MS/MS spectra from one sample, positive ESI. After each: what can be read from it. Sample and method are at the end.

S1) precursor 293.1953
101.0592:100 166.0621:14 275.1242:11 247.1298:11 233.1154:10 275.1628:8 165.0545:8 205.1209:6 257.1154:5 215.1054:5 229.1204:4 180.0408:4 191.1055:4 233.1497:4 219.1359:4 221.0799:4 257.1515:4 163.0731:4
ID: Ion formula probably C14H29O6+. This scan alone may not settle the call. Observed at 5.7 min.
Peaks:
- 205.1209 C13H17O2+ loss of CH12O4
- 101.0592 C5H9O2+

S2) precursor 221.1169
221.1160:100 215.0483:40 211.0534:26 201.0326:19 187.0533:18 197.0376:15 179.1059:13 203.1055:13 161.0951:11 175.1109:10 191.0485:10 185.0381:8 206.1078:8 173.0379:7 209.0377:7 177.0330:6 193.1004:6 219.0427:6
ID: Ion formula C13H17O3+; adduct and structure open. This scan alone may not settle the call. Observed at 5.8 min.

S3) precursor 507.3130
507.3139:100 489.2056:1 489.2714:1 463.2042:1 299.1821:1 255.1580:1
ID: Ion formula probably C23H48NaO10+. Another ion of the same compound would help confirm this. Observed at 5.7 min.

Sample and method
Source given for the study: environmental samples
Acquired on: LTQ Orbitrap Elite
Study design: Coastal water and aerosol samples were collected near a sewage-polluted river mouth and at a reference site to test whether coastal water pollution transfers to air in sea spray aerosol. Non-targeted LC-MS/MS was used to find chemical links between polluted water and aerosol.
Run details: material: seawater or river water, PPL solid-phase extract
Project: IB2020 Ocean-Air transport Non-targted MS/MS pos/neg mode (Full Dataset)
